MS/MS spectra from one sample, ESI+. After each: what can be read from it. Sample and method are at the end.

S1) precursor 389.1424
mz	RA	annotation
127.040	4	C6H7O3+
128.071	4
145.029	6	C9H5O2+
147.042	5	C7H8NaO2+
175.040	3	C10H7O3+
177.054	19	C10H9O3+
185.042	12	C6H10NaO5+
207.064	5
227.088	9	C9H16NaO5+
230.135	3
327.141	9	C14H24NaO7+
329.123	3	C15H21O8+
371.145	3
389.142	100	precursor
Annotation?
C15H26NaO10+; most likely C15H26O10 as [M+Na]+. No structure assigned. (p = 0.82). Elutes at 70 s.

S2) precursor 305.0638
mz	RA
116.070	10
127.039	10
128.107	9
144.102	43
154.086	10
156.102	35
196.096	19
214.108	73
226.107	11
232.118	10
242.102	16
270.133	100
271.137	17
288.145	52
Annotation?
Fragments with one fitting formula: 156.102 C8H14NO2+, 144.102 C7H14NO2+, 128.107 C7H14NO+, 127.039 C6H7O3+, 116.070 C5H10NO2+. Elutes at 25 s.

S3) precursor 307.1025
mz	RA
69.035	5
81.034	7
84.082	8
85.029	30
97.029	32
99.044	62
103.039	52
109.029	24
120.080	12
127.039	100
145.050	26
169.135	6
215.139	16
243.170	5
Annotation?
Mass differences fit C6H10O5 to 145.050, C6H12O6 to 127.039. Candidate ion formulas, none certain: C12H19O9+ (score 0.89, explains 65%). If right, neutral C12H18O9, [M+H]+. If C12H19O9+: fragments: 145.050 C6H9O4+, 127.039 C6H7O3+, 109.029 C6H5O2+, 103.039 C4H7O3+, 99.044 C5H7O2+, 97.029 C5H5O2+, 85.029 C4H5O2+, 81.034 C5H5O+. Elutes at 69 s.

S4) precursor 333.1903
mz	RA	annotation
86.098	5
97.065	75	C6H9O+
105.034	32	C7H5O+
106.037	7
107.086	24	C8H11+
109.101	17	C8H13+
127.039	6	C6H7O3+
135.118	27	C10H15+
141.128	25	C9H17O+
145.049	8	C6H9O4+
149.060	100	C9H9O2+
150.063	10
153.128	51	C10H17O+
171.139	31	C10H19O2+
Which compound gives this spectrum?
C16H29O7+; most likely C16H28O7 as [M+H]+. No structure assigned. (p = 0.84). Elutes at 147 s.

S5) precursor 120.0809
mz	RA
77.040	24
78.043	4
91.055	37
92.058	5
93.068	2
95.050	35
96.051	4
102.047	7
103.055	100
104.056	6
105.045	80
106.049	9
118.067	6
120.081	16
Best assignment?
Ion formula C8H10N+; adduct and structure open. This scan alone may not settle the call. Elutes at 32 s.

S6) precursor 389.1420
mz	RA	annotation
119.049	6	C8H7O+
133.064	7	C9H9O+
145.028	42	C9H5O2+
146.031	7
147.044	10	C9H7O2+
149.059	9
161.059	9	C10H9O2+
175.040	15
177.055	100	C10H9O3+
178.059	8
207.065	20	C11H11O4+
345.151	8
387.129	6
389.145	18	precursor
Identity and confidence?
Tentative composition C15H26NaO10+. (p = 0.51). Elutes at 157 s.

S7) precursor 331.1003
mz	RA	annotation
105.034	79	C7H5O+
125.059	7	C7H9O2+
133.066	15	C9H9O+
149.059	100	C9H9O2+
150.061	11
160.099	6
167.070	12	C9H11O3+
169.050	19	C8H9O4+
181.083	6	C8H14NaO3+
245.099	9	C9H18NaO6+
279.078	15
287.109	26	C11H20NaO7+
297.090	9
331.100	65	precursor
Annotation?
C12H20NaO9+; most likely C12H20O9 as [M+Na]+. No structure assigned. This scan alone may not settle the call. (p = 0.89). Elutes at 66 s.
Candidates for C12H20O9 [M+Na]+, with the chance of each: CC(C)OC1OC(COC(=O)CC(=O)O)C(O)C(O)C1O (in silico), p=12%; CCCOC1OC(COC(=O)CC(=O)O)C(O)C(O)C1O (in silico), p=5%; something else, p=83%

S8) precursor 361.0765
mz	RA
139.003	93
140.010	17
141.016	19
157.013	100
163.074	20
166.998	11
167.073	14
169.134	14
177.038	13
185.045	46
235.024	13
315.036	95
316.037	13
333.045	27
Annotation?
Mass differences fit C2H4 to 333.045, C2H6O to 315.036, C6H8O6 to 185.045. Fragments with one fitting formula: 157.013 C6H5O5+. Elutes at 86 s.

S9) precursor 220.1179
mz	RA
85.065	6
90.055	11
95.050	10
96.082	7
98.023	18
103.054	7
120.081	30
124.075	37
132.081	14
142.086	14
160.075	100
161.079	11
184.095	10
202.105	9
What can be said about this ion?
Ion formula C9H18NO5+; adduct and structure open. Elutes at 39 s.

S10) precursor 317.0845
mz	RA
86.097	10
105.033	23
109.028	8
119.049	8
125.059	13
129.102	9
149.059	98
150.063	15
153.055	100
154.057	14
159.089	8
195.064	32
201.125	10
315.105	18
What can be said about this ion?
Fragments with one fitting formula: 153.055 C8H9O3+, 109.028 C6H5O2+, 86.097 C5H12N+. Elutes at 40 s.

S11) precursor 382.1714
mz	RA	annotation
90.055	23	C3H8NO2+
116.034	8	C4H6NO3+
124.076	8	C7H10NO+
136.072	7
142.085	6	C7H12NO2+
162.077	7	C6H12NO4+
184.096	34
202.107	48	C9H16NO4+
203.111	7
218.038	52
219.039	7
220.118	100	C9H18NO5+
221.121	11
252.073	23
Best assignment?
[M+H]+ of C15H27NO10; a weak lead is CC(C)(COC1OC(CO)C(O)C(O)C1O)C(O)C(=O)NCCC(=O)O or something close to it. Class: Fatty Acyls. This scan alone may not settle the call. (p = 0.63). Elutes at 44 s.
Candidates for C15H27NO10 [M+H]+, with the chance of each: CC(C)(COC1OC(CO)C(O)C(O)C1O)C(O)C(=O)NCCC(=O)O, p=21%; something else, p=79%

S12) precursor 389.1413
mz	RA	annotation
117.033	10
119.050	10	C8H7O+
145.030	27
146.030	7
147.044	19	C9H7O2+
149.061	13
175.042	27
177.054	100	C10H9O3+
178.063	12	C10H10O3+•
207.066	49	C11H11O4+
303.139	13
327.142	8	C14H24NaO7+
345.152	44	C14H26NaO8+
389.140	64	precursor
What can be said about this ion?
C15H26NaO10+; most likely C15H26O10 as [M+Na]+. No structure assigned. This scan alone may not settle the call. (p = 0.89). Elutes at 155 s.
Candidates for C15H26O10 [M+Na]+, with the chance of each: CC(C)OC1OC(COC(=O)CC(C)(O)CC(=O)O)C(O)C(O)C1O, p=17%; CC(C)OC1OC(CO)C(OC(=O)CC(C)(O)CC(=O)O)C(O)C1O, p=4%; something else, p=79%

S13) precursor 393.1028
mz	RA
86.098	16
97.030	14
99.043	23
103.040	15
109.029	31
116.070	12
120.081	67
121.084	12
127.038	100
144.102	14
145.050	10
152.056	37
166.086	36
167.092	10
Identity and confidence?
Fragments with one fitting formula: 144.102 C7H14NO2+, 120.081 C8H10N+, 109.029 C6H5O2+. Commonly read as 120.081 (phenylalanine immonium), though other structures fit. Elutes at 30 s.

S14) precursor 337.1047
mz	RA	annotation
109.103	3
113.061	3
119.050	31	C8H7O+
120.082	5
137.061	3
145.028	11	C9H5O2+
147.044	100	C9H7O2+
148.050	10
153.052	3
177.052	19	C8H10NaO3+
337.109	9	precursor
Best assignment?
Likely Diethylene glycol dibenzoate, O=C(OCCOCCOC(=O)c1ccccc1)c1ccccc1 (C18H18O5, [M+Na]+). Another ion of the same compound would help confirm this. (p = 0.76). Elutes at 142 s.

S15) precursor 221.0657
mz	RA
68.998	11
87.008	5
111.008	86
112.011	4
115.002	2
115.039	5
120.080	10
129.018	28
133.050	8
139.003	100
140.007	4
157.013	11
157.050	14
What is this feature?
Mass differences fit CH2O2 + H2O to 157.050. Candidate ion formulas, none certain: C8H13O7+ (score 0.84, explains 60%). If right, neutral C8H12O7, [M+H]+. If C8H13O7+: main product ions: 157.050 C7H9O4+, 157.013 C6H5O5+, 133.050 C5H9O4+, 129.018 C5H5O4+, 115.039 C5H7O3+, 111.008 C5H3O3+, 87.008 C3H3O3+. Elutes at 55 s.

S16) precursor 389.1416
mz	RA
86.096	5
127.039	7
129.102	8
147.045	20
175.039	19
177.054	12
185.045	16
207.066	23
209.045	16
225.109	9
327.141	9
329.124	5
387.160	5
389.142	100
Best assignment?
Fragments with one fitting formula: 127.039 C6H7O3+, 86.096 C5H12N+. Commonly read as 86.096 (leucine or isoleucine immonium), though other structures fit. Elutes at 122 s.

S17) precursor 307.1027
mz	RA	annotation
81.034	9	C5H5O+
85.029	36	C4H5O2+
97.029	24	C5H5O2+
99.009	4
99.045	53	C5H7O2+
103.039	34	C4H7O3+
109.029	15	C6H5O2+
115.037	4
127.039	100	C6H7O3+
128.042	12
135.120	4
145.049	17	C6H9O4+
147.043	5
177.058	4
What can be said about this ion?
Tentative composition C12H19O9+. The call may need more than this one scan. (p = 0.83). Elutes at 122 s.
Candidates, with the chance of each: CC(O)(CC(=O)O)CC(=O)OCC1OC(O)C(O)C(O)C1O as [M+H-H2O]+, p=28%; OCC1=CC(O)C(O)C(OC2C(CO)OC(O)C(O)C2O)O1 as [M+H-H2O]+, p=3%; CC(=O)OCC1OC(OC2COC(=O)C2)C(O)C(O)C1O as [M+H]+ (in silico), p=3%; something else, p=66%

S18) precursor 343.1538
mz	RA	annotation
131.049	45	C9H7O+
131.086	15	C10H11+
137.060	100	C8H9O2+
151.076	35	C9H11O2+
159.079	21
163.075	33	C10H11O2+
175.074	41
191.105	20
201.090	67
268.073	20	C16H12O4+•
270.088	17
282.090	18
283.098	53	C17H15O4+
297.112	68	C18H17O4+
Which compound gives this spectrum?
C20H23O5+; most likely C20H22O5 as [M+H]+. No structure assigned. (p = 0.82). Elutes at 105 s.

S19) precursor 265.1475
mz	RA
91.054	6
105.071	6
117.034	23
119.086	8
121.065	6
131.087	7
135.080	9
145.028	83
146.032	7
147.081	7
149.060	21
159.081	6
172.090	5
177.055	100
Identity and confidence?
Fragments with one fitting formula: 119.086 C9H11+, 105.071 C8H9+, 91.054 C7H7+. Elutes at 122 s.

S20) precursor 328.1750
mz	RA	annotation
93.070	6	C7H9+
105.034	11	C7H5O+
109.101	5	C8H13+
110.023	5	C5H4NO2+
128.034	29	C5H6NO3+
138.056	6	C7H8NO2+
147.046	10
149.058	11
154.049	7
166.050	8	C8H8NO3+
184.060	11
202.071	100	C8H12NO5+
203.075	6
328.175	47	precursor
Identity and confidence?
C16H26NO6+; most likely C16H25NO6 as [M+H]+. No structure assigned. (p = 0.78). Elutes at 117 s.

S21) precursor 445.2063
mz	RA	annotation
137.060	13	C8H9O2+
147.044	19	C9H7O2+
165.090	15
175.077	16
187.114	18
201.126	12
203.108	22	C13H15O2+
211.112	11	C15H15O+
217.120	12
229.121	29
247.134	37	C15H19O3+
248.135	11
265.144	100	C15H21O4+
266.146	28
Annotation?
[M+H]+ of C21H32O10; a weak lead is dihydrophaseic acid 4-O-glucoside, CC(C=CC1(O)C2(C)COC1(C)CC(OC1OC(CO)C(O)C(O)C1O)C2)=CC(=O)O or something close to it. Class: Prenol lipids. (p = 0.63). Elutes at 98 s.
Candidates for C21H32O10 [M+H]+, with the chance of each: dihydrophaseic acid 4-O-glucoside, CC(C=CC1(O)C2(C)COC1(C)CC(OC1OC(CO)C(O)C(O)C1O)C2)=CC(=O)O, p=63%; something else, p=37%

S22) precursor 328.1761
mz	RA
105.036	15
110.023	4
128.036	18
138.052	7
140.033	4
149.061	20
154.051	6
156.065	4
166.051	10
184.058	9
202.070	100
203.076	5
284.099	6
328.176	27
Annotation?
Fragments with one fitting formula: 154.051 C7H8NO3+. Candidate ion formulas, none certain: C16H26NO6+ (score 0.30, explains 33%). Elutes at 109 s.

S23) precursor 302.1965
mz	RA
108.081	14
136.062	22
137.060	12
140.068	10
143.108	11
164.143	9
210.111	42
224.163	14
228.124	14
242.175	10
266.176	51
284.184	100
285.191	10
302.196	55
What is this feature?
Tentative composition C15H28NO5+. This scan alone may not settle the call. Elutes at 63 s.

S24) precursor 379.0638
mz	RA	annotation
85.030	11
91.056	8
97.028	5	C5H5O2+
109.029	6	C6H5O2+
119.049	17	C8H7O+
127.039	18	C6H7O3+
145.053	6
147.044	100	C9H7O2+
148.046	15
159.031	13
169.027	20	C9H6NaO2+
233.026	87	C6H10NaO8+
234.031	6
379.066	6	precursor
What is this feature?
[M+Na]+ of C15H16O10; best candidate, uncertain: Coumaroyl + C6H9O8, O=C(C=Cc1ccc(O)cc1)OC(C(=O)O)C(O)C(O)C(O)C(=O)O. (p = 0.64). Elutes at 99 s.
Candidates for C15H16O10 [M+Na]+, with the chance of each: Coumaroyl + C6H9O8, O=C(C=Cc1ccc(O)cc1)OC(C(=O)O)C(O)C(O)C(O)C(=O)O, p=64%; something else, p=36%

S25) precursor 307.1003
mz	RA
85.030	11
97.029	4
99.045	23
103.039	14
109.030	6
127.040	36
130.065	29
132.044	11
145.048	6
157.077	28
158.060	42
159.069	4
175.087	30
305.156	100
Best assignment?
Fragments with one fitting formula: 127.040 C6H7O3+, 103.039 C4H7O3+. Elutes at 135 s.

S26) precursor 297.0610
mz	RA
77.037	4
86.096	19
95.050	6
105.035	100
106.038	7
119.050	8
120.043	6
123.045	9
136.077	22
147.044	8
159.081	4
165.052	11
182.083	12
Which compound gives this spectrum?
Fragments with one fitting formula: 86.096 C5H12N+. Commonly read as 86.096 (leucine or isoleucine immonium), though other structures fit. Candidate ion formulas, none certain: C10H13F3N2O3P+ (score 0.31, explains 83%). Elutes at 78 s.

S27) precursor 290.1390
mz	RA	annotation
91.056	9
93.073	9
107.086	20	C8H11+
135.118	38	C10H15+
144.082	11
172.076	28	C11H10NO+
200.071	11	C12H10NO2+
202.087	56	C12H12NO2+
216.105	9
230.118	100	C14H16NO2+
231.123	8
260.131	8
272.125	15
290.139	11	precursor
What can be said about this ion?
Tentative composition C16H20NO4+. Another ion of the same compound would help confirm this. (p = 0.70). Elutes at 139 s.

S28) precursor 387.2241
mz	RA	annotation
117.034	11	C8H5O+
129.100	6
130.086	22	C6H12NO2+
145.028	47	C9H5O2+
149.061	10	C9H9O2+
169.135	19
173.128	6	C8H17N2O2+
175.108	7	C7H15N2O3+
177.055	100	C10H9O3+
178.057	13
197.126	7
258.143	10
276.155	8	C11H22N3O5+
326.167	7
What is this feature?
C17H31N4O6+; most likely C17H30N4O6 as [M+H]+. No structure assigned. Class: Polypeptides. This scan alone may not settle the call. (p = 0.93). Elutes at 108 s.

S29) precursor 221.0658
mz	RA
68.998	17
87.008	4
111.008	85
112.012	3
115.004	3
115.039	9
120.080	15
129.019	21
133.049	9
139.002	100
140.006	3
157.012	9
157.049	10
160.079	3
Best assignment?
Mass differences fit CH2O2 + H2O to 157.049. Candidate ion formulas, none certain: C8H13O7+ (score 0.78, explains 54%). If right, neutral C8H12O7, [M+H]+. If C8H13O7+: assigned ions: 157.012 C6H5O5+, 129.019 C5H5O4+, 115.039 C5H7O3+, 111.008 C5H3O3+, 87.008 C3H3O3+, 68.998 C3HO2+. Elutes at 57 s.

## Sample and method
Source given for the study: food metagenome
Instrument: maXis
Extract: ethanol-water (19:1)
Method: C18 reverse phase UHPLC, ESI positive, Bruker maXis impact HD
Food category: food_source_plant
Material: Lemon_peel
Setting: solid material, frozen
Title: GFOP - Food - Beverage - Data set 1
